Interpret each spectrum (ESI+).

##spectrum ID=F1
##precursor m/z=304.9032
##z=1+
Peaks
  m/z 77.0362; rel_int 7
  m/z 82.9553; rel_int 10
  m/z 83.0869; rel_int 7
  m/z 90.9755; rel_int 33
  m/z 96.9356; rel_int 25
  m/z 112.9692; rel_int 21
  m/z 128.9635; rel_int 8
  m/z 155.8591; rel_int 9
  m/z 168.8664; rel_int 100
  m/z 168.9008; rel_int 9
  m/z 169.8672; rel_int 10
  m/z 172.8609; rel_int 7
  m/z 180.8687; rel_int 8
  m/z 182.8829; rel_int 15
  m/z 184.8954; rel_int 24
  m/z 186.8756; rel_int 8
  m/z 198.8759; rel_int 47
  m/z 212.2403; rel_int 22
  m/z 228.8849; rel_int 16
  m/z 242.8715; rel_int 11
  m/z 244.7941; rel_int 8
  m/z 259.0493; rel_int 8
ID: Likely inorganic or metal-containing ion. (p = 0.65).

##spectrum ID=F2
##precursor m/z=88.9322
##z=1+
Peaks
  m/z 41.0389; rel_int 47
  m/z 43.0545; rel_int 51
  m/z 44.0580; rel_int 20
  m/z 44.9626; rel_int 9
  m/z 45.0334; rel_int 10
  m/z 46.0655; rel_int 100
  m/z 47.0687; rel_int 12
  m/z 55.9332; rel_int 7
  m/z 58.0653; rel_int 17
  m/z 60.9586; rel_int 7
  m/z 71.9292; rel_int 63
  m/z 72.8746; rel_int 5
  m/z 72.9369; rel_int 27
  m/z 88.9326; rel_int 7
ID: Probably not a sample metabolite as such: iron adduct ion, FeHO2+. (p = 0.97).

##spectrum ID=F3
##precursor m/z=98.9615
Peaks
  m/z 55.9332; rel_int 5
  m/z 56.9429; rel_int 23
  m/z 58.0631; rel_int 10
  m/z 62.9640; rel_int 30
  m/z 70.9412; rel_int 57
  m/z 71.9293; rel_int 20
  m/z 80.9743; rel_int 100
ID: Likely inorganic or metal-containing ion. (p = 0.80).

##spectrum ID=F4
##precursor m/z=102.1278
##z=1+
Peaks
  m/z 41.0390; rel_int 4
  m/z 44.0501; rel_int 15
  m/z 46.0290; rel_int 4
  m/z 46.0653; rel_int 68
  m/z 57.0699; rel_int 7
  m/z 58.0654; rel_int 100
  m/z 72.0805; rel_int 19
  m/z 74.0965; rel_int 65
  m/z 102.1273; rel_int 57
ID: Likely Triethylamine, CCN(CC)CC (C6H15N, [M+H]+). Class: Organonitrogen compounds. (p = 0.80).
Fragment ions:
41.0390 = C3H5+ (C3H11N lost)
44.0501 = C2H6N+ (C4H10 lost)
46.0653 = C2H8N+ (C4H8 lost)
57.0699 = C4H9+ (C2H7N lost)
58.0654 = C3H8N+ (C3H8 lost)
72.0805 = C4H10N+ (C2H6 lost)
74.0965 = C4H12N+ (C2H4 lost)
102.1273 = precursor
Ranked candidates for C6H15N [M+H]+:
Triethylamine, CCN(CC)CC 80%
something else 20%

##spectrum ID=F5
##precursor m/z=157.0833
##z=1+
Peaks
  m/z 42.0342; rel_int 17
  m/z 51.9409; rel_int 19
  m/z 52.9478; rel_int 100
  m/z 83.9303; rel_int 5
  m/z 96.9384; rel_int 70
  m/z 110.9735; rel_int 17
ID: Likely inorganic or metal-containing ion. (p = 0.80).

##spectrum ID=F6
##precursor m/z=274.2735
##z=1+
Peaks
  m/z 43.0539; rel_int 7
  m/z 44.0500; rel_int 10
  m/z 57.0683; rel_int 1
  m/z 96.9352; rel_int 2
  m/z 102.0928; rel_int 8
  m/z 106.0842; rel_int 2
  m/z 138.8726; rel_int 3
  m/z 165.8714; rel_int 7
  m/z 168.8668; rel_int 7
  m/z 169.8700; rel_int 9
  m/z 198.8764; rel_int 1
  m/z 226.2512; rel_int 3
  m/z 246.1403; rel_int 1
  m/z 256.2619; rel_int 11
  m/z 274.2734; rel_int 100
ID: Composition C16H36NO2+; not identified further.

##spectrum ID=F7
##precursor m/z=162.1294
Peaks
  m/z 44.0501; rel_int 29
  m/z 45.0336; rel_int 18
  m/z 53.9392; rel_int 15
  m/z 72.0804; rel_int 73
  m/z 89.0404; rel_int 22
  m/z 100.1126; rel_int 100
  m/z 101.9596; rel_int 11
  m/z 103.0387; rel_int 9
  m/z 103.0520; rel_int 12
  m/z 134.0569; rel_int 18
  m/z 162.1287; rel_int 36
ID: Small ions: 72.0804 C4H10N+, 44.0501 C2H6N+.

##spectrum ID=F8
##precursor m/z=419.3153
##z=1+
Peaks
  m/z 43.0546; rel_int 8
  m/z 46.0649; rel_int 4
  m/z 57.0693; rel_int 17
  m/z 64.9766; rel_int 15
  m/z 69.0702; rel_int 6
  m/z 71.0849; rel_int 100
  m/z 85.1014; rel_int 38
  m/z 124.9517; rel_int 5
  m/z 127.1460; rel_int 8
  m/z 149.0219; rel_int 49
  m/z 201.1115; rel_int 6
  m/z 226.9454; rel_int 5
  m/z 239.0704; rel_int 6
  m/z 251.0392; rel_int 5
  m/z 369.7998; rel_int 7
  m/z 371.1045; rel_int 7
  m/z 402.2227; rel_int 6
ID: Tentative composition C26H43O4+. This spectrum alone may not be enough to confirm it. (p = 0.78).
Fragment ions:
43.0546 = C3H7+
57.0693 = C4H9+
69.0702 = C5H9+
71.0849 = C5H11+
85.1014 = C6H13+
201.1115 = C10H17O4+

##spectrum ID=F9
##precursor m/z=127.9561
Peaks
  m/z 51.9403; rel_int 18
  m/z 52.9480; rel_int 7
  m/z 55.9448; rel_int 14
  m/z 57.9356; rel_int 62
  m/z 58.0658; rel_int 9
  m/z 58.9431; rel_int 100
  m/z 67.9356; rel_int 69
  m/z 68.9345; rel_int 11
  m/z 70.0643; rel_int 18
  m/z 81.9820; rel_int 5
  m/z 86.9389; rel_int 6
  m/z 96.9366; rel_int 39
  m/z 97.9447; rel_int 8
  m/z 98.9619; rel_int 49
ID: Likely inorganic or metal-containing ion. (p = 0.80).

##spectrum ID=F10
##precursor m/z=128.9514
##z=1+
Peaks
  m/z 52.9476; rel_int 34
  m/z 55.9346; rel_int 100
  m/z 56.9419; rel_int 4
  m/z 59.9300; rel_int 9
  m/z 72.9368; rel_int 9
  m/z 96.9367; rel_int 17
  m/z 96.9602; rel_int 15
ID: Likely inorganic or metal-containing ion. (p = 0.80).

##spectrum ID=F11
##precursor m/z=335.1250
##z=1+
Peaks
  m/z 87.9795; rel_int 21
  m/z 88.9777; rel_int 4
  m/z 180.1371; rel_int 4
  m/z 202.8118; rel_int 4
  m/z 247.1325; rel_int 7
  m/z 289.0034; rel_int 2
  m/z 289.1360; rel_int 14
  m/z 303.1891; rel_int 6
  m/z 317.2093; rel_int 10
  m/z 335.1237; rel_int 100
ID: Tentative composition C19H20NaO4+.

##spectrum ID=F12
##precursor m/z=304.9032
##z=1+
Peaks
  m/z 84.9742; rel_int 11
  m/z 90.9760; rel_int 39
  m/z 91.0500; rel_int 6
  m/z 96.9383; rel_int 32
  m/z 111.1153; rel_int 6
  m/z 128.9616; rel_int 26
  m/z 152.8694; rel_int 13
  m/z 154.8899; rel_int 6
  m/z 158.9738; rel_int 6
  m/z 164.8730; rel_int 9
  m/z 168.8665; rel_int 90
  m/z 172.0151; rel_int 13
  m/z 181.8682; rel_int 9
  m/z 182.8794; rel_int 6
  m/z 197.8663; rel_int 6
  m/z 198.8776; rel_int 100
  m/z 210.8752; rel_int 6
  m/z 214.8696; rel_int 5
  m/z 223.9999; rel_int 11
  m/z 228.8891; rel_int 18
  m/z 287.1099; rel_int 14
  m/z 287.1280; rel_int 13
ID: Likely inorganic or metal-containing ion. (p = 0.80).

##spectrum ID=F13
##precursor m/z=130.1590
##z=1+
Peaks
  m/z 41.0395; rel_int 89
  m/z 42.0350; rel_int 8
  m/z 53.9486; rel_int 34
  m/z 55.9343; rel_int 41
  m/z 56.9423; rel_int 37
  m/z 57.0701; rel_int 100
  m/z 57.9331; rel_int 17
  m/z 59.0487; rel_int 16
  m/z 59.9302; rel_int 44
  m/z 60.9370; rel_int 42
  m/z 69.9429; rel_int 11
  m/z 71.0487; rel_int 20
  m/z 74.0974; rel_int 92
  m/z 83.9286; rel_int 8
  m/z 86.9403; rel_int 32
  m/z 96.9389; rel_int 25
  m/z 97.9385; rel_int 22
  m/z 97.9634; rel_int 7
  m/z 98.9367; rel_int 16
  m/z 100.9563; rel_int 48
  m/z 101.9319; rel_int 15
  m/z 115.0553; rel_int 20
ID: Composition C8H20N+; not identified further. Some main peaks are unassigned, so the spectrum may be mixed.

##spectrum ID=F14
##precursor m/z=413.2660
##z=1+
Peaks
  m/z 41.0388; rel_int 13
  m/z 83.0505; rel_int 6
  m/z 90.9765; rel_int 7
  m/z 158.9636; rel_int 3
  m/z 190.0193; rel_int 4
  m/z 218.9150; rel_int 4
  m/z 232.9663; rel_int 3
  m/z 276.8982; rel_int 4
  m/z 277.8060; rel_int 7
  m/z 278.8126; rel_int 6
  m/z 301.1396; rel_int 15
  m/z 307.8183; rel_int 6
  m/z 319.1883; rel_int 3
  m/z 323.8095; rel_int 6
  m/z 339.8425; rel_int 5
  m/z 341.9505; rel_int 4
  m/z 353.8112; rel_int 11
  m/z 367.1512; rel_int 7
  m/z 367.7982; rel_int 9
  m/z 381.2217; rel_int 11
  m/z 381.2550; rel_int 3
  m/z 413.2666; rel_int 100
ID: Tentative composition C24H38NaO4+.

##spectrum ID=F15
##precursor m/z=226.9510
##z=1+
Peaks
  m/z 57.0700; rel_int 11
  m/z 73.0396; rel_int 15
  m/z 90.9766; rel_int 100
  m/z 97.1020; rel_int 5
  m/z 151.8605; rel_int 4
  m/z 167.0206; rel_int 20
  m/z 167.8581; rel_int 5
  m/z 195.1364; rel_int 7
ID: Unassigned.

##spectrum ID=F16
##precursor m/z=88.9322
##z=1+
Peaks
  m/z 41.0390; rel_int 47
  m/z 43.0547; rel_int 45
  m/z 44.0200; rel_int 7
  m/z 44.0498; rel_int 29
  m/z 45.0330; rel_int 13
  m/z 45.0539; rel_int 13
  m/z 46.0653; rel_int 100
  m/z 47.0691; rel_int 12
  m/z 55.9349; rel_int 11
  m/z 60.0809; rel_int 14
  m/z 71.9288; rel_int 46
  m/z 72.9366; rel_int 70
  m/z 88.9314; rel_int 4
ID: Probably not a sample metabolite as such: iron adduct ion, FeHO2+. (p = 0.97).

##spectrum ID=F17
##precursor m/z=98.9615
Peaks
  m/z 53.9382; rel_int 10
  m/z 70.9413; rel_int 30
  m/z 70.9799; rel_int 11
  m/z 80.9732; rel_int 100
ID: Likely inorganic or metal-containing ion. (p = 0.80).

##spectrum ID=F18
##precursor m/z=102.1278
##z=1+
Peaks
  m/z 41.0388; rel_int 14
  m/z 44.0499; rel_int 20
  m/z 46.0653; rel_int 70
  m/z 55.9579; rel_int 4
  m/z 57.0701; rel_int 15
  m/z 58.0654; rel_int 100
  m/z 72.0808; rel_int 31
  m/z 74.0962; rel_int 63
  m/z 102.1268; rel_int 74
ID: Likely Triethylamine, CCN(CC)CC (C6H15N, [M+H]+). Class: Organonitrogen compounds. (p = 0.80).
Fragment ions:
41.0388 = C3H5+ (C3H11N lost)
44.0499 = C2H6N+ (C4H10 lost)
46.0653 = C2H8N+ (C4H8 lost)
57.0701 = C4H9+ (C2H7N lost)
58.0654 = C3H8N+ (C3H8 lost)
72.0808 = C4H10N+ (C2H6 lost)
74.0962 = C4H12N+ (C2H4 lost)
102.1268 = precursor
Ranked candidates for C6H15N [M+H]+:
Triethylamine, CCN(CC)CC 80%
something else 20%

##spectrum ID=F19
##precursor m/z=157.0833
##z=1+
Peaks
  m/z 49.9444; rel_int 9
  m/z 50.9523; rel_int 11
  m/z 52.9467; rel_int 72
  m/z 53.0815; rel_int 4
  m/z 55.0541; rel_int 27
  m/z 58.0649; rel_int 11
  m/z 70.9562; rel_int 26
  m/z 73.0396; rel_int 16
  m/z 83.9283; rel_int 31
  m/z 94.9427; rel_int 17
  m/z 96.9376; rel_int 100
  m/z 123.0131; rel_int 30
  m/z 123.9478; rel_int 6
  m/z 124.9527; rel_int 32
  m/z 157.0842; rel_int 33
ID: Not annotated.

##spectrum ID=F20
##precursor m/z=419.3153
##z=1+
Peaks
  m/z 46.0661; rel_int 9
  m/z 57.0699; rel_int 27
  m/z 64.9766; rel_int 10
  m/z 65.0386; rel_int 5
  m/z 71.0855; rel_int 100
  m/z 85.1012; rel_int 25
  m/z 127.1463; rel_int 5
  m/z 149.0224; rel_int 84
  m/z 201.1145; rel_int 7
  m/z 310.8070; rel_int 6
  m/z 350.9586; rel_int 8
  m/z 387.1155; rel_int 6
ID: Candidate ion formulas, none certain: C26H43O4+ (score 0.86, explains 52%). The first would be C26H42O4 as [M+H]+. Assuming C26H43O4+: fragments: 149.0224 C8H5O3+, 85.1012 C6H13+, 71.0855 C5H11+, 65.0386 C5H5+, 57.0699 C4H9+.

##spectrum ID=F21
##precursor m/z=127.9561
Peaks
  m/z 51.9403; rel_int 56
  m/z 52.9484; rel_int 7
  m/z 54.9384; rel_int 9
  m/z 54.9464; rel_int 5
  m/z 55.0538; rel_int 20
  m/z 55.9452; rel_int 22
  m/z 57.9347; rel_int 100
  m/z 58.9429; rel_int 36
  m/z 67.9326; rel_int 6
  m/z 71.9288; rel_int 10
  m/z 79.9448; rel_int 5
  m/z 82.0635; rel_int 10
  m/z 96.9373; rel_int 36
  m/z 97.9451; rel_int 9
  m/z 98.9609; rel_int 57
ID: Likely inorganic or metal-containing ion. (p = 0.80).

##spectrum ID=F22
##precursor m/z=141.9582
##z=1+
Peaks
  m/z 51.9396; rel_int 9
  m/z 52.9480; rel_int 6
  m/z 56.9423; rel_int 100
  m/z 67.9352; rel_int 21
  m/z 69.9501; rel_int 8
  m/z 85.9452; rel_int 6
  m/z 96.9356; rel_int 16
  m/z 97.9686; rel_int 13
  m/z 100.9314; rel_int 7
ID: Likely inorganic or metal-containing ion. (p = 0.80).

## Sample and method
Organism or sample type: Homo sapiens
MS platform: 6545 Q-TOF LC/MS
Study: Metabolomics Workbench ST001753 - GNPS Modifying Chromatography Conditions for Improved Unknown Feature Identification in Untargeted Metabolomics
